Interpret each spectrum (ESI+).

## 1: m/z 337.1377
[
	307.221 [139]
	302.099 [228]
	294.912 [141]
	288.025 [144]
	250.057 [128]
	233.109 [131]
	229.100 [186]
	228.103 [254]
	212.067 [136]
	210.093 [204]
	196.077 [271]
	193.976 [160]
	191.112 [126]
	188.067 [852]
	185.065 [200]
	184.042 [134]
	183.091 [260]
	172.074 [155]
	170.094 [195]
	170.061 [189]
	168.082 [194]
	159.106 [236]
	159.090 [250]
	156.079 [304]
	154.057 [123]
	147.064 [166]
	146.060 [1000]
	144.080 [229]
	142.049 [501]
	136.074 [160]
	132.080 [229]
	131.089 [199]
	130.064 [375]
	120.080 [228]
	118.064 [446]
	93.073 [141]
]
Tentative composition C16H21N2O6+. Elutes at 56 s.
Peaks: 118.064: C8H8N+; 120.080: C8H10N+; 132.080: C9H10N+; 142.049: C6H8NO3+ (loss of C10H13NO3); 144.080: C10H10N+ (loss of C6H11NO6); 146.060: C9H8NO+ (loss of C7H13NO5); 156.079: C11H10N+ (loss of C5H11NO6); 159.090: C10H11N2+ (loss of C6H10O6); 168.082: C12H10N+ (loss of C4H11NO6); 170.061: C11H8NO+ (loss of C5H13NO5); 172.074: C11H10NO+ (loss of C5H11NO5); 183.091: C12H11N2+ (loss of C4H10O6); 196.077: C13H10NO+ (loss of C3H11NO5); 228.103: C14H14NO2+ (loss of C2H7NO4)

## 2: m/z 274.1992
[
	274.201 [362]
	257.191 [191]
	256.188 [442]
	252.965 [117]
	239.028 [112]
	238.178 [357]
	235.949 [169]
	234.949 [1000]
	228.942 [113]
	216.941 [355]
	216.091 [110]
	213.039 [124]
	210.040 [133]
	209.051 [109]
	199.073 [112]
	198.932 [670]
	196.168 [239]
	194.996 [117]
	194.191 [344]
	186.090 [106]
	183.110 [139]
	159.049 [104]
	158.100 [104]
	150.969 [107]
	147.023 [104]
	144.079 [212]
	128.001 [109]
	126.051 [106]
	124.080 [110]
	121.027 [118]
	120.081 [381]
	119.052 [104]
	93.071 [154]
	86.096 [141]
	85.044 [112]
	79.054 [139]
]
Tentative composition C14H28NO4+. This scan alone may not settle the call. Some main peaks are unassigned, so the spectrum may be mixed. Elutes at 74 s.

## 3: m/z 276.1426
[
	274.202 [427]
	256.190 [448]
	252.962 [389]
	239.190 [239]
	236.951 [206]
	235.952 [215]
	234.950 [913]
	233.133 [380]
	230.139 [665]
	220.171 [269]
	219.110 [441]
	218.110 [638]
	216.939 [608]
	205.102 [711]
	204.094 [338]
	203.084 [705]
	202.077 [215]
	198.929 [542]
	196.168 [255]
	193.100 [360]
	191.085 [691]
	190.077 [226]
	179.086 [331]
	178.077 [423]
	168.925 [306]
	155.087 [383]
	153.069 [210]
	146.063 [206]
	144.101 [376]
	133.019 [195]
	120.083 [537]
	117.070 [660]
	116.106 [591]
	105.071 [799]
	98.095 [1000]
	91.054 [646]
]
Tentative composition C12H22NO6+. This scan alone may not settle the call. Some main peaks are unassigned, so the spectrum may be mixed. Elutes at 76 s.

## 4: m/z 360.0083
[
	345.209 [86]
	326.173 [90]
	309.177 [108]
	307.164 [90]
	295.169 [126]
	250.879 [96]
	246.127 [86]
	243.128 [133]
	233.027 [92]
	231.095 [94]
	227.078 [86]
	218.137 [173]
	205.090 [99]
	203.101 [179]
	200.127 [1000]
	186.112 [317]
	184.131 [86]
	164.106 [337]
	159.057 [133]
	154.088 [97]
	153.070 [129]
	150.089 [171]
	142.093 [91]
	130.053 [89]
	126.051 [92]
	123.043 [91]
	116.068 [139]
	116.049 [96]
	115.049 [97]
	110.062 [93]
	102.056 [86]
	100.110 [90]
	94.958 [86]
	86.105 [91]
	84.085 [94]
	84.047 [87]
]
Small ions: 116.049 C8H6N+, 115.049 C4H7N2O2+. Elutes at 69 s.

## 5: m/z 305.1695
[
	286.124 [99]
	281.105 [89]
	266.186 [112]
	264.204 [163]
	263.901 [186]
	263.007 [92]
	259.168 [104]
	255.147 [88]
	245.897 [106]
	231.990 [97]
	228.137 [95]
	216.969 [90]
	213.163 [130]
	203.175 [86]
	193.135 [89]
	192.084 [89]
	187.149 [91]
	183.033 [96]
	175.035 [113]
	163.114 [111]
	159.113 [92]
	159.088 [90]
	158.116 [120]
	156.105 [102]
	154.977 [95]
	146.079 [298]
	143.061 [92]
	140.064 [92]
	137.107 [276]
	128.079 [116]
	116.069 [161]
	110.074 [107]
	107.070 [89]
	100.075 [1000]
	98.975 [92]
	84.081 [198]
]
Ion C13H25N2O6+, likely [M+H]+ of C13H24N2O6; structure open. This scan alone may not settle the call. Elutes at 60 s.
Peaks: 84.081: C5H10N+; 100.075: C5H10NO+; 107.070: C4H11O3+ (loss of C9H14N2O3); 137.107: C8H13N2+ (loss of C5H12O6); 143.061: C9H7N2+ (loss of C4H18O6); 158.116: C8H16NO2+ (loss of C5H9NO4); 159.113: C7H15N2O2+ (loss of C6H10O4); 175.035: C5H7N2O5+ (loss of C8H18O); 193.135: C11H17N2O+ (loss of C2H8O5); 203.175: C10H23N2O2+ (loss of C3H2O4)

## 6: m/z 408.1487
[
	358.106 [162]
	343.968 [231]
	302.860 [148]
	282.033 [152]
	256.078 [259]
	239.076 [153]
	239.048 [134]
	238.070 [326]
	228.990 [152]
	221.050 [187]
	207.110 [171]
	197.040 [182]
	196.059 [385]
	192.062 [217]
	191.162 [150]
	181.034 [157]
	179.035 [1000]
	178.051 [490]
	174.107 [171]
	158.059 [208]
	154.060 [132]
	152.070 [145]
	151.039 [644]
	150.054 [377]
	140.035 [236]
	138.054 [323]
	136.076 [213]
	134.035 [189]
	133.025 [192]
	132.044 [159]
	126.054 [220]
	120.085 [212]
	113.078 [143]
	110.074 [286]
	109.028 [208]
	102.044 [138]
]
Ion C16H26NO11+, likely [M+H]+ of C16H25NO11; structure open. This scan alone may not settle the call. Elutes at 61 s.
Peaks: 109.028: C6H5O2+; 126.054: C6H8NO2+; 132.044: C8H6NO+; 136.076: C8H10NO+; 138.054: C7H8NO2+; 150.054: C8H8NO2+; 151.039: C8H7O3+; 152.070: C8H10NO2+; 158.059: C10H8NO+; 179.035: C9H7O4+; 181.034: C5H9O7+; 196.059: C9H10NO4+

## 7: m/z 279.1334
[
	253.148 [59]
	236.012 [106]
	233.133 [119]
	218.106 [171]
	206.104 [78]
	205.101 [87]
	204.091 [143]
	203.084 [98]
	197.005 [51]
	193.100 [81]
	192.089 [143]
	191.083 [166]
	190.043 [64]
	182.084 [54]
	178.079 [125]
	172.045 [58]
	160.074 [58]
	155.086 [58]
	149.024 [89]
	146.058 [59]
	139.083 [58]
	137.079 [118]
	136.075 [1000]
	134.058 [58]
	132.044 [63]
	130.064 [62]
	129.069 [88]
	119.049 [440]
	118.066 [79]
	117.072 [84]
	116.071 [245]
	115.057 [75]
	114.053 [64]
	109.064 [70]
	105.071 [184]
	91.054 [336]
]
Ion C14H19N2O4+, likely [M+H]+ of C14H18N2O4; structure open. Likely class: Carboxylic acids and derivatives. Elutes at 41 s.
Peaks: 91.054: C7H7+ (loss of C7H12N2O4); 109.064: C7H9O+ (loss of C7H10N2O3); 116.071: C5H10NO2+ (loss of C9H9NO2); 118.066: C8H8N+ (loss of C6H11NO4); 119.049: C8H7O+ (loss of C6H12N2O3); 129.069: C10H9+ (loss of C4H10N2O4); 130.064: C9H8N+ (loss of C5H11NO4); 132.044: C8H6NO+ (loss of C6H13NO3); 136.075: C8H10NO+ (loss of C6H9NO3); 149.024: C8H5O3+ (loss of C6H14N2O); 155.086: C12H11+ (loss of C2H8N2O4); 191.083: C10H11N2O2+ (loss of C4H8O2)

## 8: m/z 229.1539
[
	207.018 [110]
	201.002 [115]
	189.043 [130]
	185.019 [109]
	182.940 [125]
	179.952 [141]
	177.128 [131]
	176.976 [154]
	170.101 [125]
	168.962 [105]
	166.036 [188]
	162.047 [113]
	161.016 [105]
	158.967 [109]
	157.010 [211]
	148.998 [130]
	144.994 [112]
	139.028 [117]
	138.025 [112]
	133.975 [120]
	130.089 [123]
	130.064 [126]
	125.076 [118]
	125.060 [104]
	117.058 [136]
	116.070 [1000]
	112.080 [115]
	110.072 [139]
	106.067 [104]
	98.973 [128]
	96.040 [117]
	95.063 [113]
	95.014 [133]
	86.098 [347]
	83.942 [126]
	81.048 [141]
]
The ion is C11H21N2O3+. This scan alone may not settle the call. Some main peaks are unassigned, so the spectrum may be mixed. Elutes at 48 s.

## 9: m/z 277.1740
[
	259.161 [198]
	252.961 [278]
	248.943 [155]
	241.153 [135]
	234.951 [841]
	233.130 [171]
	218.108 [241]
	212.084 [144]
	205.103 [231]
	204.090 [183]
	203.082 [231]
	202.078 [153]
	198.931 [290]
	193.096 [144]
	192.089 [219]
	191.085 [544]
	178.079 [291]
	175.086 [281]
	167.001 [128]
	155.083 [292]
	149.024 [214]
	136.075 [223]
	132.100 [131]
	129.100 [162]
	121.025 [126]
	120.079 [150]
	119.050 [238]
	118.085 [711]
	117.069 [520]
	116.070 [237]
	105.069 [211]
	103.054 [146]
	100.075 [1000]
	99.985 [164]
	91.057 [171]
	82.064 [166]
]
Precursor loses 2 H2O to 241.153. Small ions: 118.085 C5H12NO2+, 116.070 C5H10NO2+, 105.069 C8H9+. Elutes at 47 s.

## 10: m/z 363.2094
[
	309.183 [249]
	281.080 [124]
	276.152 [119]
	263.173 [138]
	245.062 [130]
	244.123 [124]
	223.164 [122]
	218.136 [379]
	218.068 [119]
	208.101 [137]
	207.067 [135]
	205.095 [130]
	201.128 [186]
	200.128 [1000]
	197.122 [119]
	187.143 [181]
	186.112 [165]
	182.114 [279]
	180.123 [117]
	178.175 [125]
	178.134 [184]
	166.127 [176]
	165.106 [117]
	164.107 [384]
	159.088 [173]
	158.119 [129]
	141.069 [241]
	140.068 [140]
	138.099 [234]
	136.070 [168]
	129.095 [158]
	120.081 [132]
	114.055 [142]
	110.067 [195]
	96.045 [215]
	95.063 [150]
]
Tentative composition C16H31N2O7+. This scan alone may not settle the call. Elutes at 58 s.

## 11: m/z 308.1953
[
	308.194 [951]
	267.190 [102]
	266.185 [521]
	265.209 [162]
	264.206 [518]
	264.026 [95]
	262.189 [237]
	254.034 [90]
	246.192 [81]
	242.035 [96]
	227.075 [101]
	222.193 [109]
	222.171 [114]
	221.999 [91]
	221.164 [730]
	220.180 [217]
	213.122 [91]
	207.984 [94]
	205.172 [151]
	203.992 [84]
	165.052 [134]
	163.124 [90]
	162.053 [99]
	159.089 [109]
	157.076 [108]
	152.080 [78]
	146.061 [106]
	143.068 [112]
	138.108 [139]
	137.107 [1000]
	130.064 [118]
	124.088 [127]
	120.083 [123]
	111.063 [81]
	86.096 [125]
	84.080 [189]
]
Tentative composition C16H26N3O3+. Elutes at 41 s.
Peaks: 84.080: C5H10N+; 86.096: C5H12N+; 130.064: C9H8N+ (loss of C7H18N2O3); 137.107: C8H13N2+ (loss of C8H13NO3); 157.076: C10H9N2+ (loss of C6H17NO3); 163.124: C10H15N2+ (loss of C6H11NO3); 213.122: C10H17N2O3+ (loss of C6H9N); 220.180: C13H22N3+ (loss of C3H4O3); 221.164: C13H21N2O+ (loss of C3H5NO2); 262.189: C15H24N3O+ (loss of CH2O2); 264.206: C15H26N3O+ (loss of CO2); 266.185: C14H24N3O2+ (loss of C2H2O); 308.194: precursor

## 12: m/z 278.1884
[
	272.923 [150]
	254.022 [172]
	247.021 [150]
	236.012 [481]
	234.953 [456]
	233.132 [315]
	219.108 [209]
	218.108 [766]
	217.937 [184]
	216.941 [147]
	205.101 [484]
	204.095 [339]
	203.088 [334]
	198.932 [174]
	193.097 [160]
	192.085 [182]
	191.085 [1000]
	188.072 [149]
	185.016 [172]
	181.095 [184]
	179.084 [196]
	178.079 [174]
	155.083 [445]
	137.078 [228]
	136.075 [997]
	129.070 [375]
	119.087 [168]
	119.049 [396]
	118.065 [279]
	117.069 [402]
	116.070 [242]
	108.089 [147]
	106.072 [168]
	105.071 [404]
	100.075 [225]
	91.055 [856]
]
The ion is C20H24N+. Some main peaks are unassigned, so the spectrum may be mixed. Elutes at 44 s.

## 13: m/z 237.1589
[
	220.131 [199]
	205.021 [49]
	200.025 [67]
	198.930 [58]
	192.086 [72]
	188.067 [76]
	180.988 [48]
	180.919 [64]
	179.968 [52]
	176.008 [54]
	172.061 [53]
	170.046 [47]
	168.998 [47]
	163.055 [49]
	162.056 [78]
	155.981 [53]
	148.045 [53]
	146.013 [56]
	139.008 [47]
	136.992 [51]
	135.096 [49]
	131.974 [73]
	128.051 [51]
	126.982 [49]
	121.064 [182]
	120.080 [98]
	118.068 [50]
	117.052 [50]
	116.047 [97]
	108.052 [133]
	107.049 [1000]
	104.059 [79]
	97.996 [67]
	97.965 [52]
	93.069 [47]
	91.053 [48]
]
Ion C13H21N2O2+, likely [M+H]+ of C13H20N2O2; structure open. Elutes at 42 s.
Peaks: 91.053: C7H7+ (loss of C6H14N2O2); 93.069: C7H9+ (loss of C6H12N2O2); 107.049: C7H7O+ (loss of C6H14N2O); 120.080: C8H10N+ (loss of C5H11NO2); 121.064: C8H9O+ (loss of C5H12N2O)

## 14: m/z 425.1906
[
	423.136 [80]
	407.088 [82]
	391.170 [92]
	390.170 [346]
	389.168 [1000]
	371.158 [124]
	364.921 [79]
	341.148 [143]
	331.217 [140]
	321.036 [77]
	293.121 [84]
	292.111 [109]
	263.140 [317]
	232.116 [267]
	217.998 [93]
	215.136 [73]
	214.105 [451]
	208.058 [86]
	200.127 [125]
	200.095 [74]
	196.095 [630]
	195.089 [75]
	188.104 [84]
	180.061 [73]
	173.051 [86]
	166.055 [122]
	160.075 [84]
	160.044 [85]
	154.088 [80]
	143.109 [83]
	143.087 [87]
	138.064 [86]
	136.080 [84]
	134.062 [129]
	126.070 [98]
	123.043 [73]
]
Ion C20H29N2O8+, likely [M+H]+ of C20H28N2O8; structure open. Likely class: Carboxylic acids and derivatives. This scan alone may not settle the call. Elutes at 70 s.
Possible structures for C20H28N2O8 [M+H]+ (probability): 0.16 O=C(O)C(Cc1ccccc1)NC(=O)C1CCCN1CC(=O)C(O)C(O)C(O)CO (in silico); 0.06 O=C(O)C(Cc1ccccc1)NC(=O)C1CCCN1CC1(O)OC(CO)C(O)C1O (in silico); 0.78 none of these
Peaks: 123.043: C7H7O2+; 160.075: C10H10NO+; 196.095: C10H14NO3+; 200.127: C10H18NO3+; 232.116: C10H18NO5+ (loss of C10H11NO3); 263.140: C14H19N2O3+ (loss of C6H10O5); 293.121: C12H21O8+ (loss of C8H8N2); 341.148: C19H21N2O4+ (loss of CH8O4); 371.158: C20H23N2O5+ (loss of 3 H2O); 389.168: C20H25N2O6+ (loss of 2 H2O)

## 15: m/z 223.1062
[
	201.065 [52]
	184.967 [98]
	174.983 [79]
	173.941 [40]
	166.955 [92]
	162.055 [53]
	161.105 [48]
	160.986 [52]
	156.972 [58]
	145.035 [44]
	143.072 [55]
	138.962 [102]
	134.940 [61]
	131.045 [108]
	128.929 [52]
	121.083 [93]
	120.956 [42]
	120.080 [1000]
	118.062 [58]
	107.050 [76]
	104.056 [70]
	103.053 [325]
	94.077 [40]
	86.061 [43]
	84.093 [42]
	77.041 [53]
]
Tentative composition C11H15N2O3+. Elutes at 52 s.
Possible structures for C11H14N2O3 [M+H]+ (probability): 0.17 Glycyl-phenylalanine, NCC(=O)NC(Cc1ccccc1)C(=O)O; 0.83 none of these
Peaks: 86.061: C4H8NO+ (loss of C7H7NO2); 103.053: C8H7+ (loss of C3H8N2O3); 107.050: C7H7O+ (loss of C4H8N2O2); 120.080: C8H10N+ (loss of C3H5NO3); 131.045: C4H7N2O3+ (loss of C7H8); 162.055: C9H8NO2+ (loss of C2H7NO)

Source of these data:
Organism: Mus musculus
Instrument: maXis
Treatment: 3SL in drinking water
Treatment stage: Post-treatment
Material: feces
Time: day after treatment: d16
Method: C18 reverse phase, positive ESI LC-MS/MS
